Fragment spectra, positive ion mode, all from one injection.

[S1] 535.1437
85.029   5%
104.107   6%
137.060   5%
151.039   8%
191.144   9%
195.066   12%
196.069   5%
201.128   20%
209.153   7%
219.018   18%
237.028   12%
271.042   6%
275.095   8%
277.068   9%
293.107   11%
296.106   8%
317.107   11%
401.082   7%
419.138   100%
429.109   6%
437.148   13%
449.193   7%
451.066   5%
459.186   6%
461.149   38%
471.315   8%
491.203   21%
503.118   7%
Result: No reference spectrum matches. Formula: undetermined. By mass alone: 137.060 C8H9O2+, 104.107 C5H14NO+, 85.029 C4H5O2+. Elutes at 3.4 min.

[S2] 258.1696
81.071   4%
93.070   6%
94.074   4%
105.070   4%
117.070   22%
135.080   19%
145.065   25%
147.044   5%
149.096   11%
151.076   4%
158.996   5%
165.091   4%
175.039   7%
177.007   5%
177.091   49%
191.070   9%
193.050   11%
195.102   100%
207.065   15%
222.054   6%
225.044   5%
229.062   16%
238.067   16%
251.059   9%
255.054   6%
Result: Ion C13H24NO4+, likely [M+NH4]+ of C13H20O4; structure open. Elutes at 3.5 min.

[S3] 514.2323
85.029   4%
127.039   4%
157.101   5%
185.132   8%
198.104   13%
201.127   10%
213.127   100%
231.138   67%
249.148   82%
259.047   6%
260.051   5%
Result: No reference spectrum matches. Formula: undetermined. Elutes at 3.5 min.

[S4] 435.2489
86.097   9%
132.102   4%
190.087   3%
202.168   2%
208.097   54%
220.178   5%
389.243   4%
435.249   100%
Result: Ion formula probably C23H35N2O6+. A better scan would help confirm this. Elutes at 3.5 min.

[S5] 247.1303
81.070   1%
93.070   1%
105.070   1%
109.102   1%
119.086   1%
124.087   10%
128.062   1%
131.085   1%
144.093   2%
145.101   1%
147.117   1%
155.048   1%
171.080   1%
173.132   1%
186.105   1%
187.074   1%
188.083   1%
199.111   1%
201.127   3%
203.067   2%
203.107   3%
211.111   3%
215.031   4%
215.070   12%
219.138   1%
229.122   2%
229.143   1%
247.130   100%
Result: Ion formula C13H20NaO3+; adduct and structure open. This ion alone may not settle the call. Elutes at 3.5 min.

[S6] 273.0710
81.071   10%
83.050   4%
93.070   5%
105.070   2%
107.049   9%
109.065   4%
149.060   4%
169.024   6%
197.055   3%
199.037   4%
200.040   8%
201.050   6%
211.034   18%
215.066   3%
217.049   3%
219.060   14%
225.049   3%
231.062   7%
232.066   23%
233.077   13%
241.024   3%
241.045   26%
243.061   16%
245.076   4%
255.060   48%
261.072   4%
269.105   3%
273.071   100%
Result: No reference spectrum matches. Formula: undetermined. Precursor loses H2O to 255.060, CH2O to 243.061, CH4O to 241.045, C2H2O to 231.062. By mass alone: 107.049 C7H7O+, 105.070 C8H9+, 93.070 C7H9+, 83.050 C5H7O+, 81.071 C6H9+. Elutes at 3.5 min.

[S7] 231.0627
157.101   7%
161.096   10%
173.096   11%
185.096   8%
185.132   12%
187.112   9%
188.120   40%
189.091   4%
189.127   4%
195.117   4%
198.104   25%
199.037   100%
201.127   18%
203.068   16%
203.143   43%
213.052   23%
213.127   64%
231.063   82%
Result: Ion C11H12NaO4+, likely [M+Na]+ of C11H12O4; structure open. Elutes at 3.5 min.

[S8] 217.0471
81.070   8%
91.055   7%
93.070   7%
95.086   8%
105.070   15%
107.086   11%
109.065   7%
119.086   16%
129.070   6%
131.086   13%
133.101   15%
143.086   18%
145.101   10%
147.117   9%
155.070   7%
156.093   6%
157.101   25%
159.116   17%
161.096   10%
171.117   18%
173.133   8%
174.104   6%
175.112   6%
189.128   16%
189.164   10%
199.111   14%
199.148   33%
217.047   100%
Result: Ion formula probably C10H10NaO4+. May be an in-source fragment. Elutes at 3.5 min.

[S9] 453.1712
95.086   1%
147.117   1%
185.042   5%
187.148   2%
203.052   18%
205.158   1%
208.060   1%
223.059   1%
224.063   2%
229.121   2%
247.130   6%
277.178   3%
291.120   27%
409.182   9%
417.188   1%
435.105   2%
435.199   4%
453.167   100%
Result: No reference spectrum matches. Formula: undetermined. Precursor loses CO2 to 409.182, C6H10O5 to 291.120. Elutes at 3.6 min.

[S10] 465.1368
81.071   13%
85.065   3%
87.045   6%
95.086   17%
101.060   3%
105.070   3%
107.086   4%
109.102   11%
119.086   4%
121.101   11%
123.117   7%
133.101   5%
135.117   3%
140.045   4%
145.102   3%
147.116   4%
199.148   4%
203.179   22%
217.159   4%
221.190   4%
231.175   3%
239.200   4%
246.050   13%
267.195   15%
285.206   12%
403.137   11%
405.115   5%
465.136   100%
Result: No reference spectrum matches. Formula: undetermined. By mass alone: 133.101 C10H13+, 123.117 C9H15+, 121.101 C9H13+, 109.102 C8H13+, 107.086 C8H11+, 95.086 C7H11+, 87.045 C4H7O2+, 81.071 C6H9+. Elutes at 3.6 min.

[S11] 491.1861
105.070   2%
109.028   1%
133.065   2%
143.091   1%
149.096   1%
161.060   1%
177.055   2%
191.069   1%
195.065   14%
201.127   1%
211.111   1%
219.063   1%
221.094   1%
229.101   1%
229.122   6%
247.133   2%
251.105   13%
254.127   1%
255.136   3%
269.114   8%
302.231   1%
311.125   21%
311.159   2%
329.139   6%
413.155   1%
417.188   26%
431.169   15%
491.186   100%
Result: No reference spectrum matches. Formula: undetermined. Precursor loses C2H2O3 to 417.188, C6H12O6 to 311.125. By mass alone: 149.096 C10H13O+, 105.070 C8H9+. Elutes at 3.6 min.

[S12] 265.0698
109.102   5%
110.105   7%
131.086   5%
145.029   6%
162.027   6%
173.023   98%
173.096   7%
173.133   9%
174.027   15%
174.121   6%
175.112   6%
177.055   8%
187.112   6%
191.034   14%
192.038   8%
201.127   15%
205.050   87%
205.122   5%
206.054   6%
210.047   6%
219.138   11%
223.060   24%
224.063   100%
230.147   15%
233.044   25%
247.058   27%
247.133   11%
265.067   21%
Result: Ion formula C12H10N4NaO2+; adduct and structure open. This ion alone may not settle the call. Elutes at 3.6 min.

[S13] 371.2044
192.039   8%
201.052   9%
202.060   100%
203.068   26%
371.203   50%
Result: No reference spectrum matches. Ranked ion formulas (unconfirmed): C17H32NaO7+ 0.08. Elutes at 3.6 min.

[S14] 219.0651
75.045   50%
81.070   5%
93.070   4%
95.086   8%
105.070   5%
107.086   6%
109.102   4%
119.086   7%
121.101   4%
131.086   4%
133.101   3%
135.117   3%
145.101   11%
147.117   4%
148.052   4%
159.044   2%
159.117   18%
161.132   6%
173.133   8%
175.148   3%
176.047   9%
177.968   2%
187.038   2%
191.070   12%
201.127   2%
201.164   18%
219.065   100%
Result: Peaks explained: 191.070 C11H11O3+, 119.086 C9H11+, 105.070 C8H9+. Ion formula C12H11O4+; adduct and structure open. Elutes at 3.6 min.

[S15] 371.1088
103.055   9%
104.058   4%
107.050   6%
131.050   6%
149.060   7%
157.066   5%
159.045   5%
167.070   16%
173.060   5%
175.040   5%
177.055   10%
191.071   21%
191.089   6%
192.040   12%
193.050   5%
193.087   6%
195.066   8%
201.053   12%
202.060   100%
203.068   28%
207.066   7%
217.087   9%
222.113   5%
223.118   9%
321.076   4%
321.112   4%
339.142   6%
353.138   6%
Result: Ion formula probably C18H20NaO7+. Elutes at 3.7 min.
Possible structures for C18H20O7 [M+Na]+ (probability): COc1cc(C=CCO)ccc1OC(O)C(O)c1ccc(O)c(O)c1 (in silico): 0.12 | none of these: 0.88

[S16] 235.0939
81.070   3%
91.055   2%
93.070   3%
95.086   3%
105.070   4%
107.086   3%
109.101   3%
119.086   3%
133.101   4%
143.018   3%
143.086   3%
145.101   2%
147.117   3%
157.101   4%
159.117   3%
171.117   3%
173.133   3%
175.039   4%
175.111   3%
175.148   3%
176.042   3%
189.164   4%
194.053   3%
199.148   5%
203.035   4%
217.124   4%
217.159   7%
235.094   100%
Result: Ion C11H16NaO4+, likely [M+Na]+ of C11H16O4; structure open. Elutes at 3.7 min.

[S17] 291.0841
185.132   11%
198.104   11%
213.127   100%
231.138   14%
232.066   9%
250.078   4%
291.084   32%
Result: Ion formula C13H16NaO6+; adduct and structure open. This ion alone may not settle the call. Much of the strong signal is not assigned to this ion. Elutes at 3.7 min.

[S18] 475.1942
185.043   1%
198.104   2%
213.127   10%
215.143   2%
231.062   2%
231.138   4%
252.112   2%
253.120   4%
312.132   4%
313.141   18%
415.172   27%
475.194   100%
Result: Ion C23H32NaO9+, likely [M+Na]+ of C23H32O9; structure open. Elutes at 3.7 min.

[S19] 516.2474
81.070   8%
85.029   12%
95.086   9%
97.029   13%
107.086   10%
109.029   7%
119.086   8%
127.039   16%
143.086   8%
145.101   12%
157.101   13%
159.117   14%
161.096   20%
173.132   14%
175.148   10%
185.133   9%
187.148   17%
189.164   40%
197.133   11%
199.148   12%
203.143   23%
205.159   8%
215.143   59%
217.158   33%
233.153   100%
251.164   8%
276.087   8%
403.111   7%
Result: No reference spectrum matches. Formula: undetermined. By mass alone: 173.132 C13H17+, 159.117 C12H15+, 145.101 C11H13+, 127.039 C6H7O3+, 107.086 C8H11+, 97.029 C5H5O2+, 95.086 C7H11+, 85.029 C4H5O2+. Elutes at 3.7 min.

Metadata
Source: Stachytarpheta cayennensis
Instrument: Q Exactive
Extract: methanol-water (4:1)
Material: plant
Method: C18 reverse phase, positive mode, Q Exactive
Latitude and longitude as deposited: 21.63 N, 158.04 W
Dataset: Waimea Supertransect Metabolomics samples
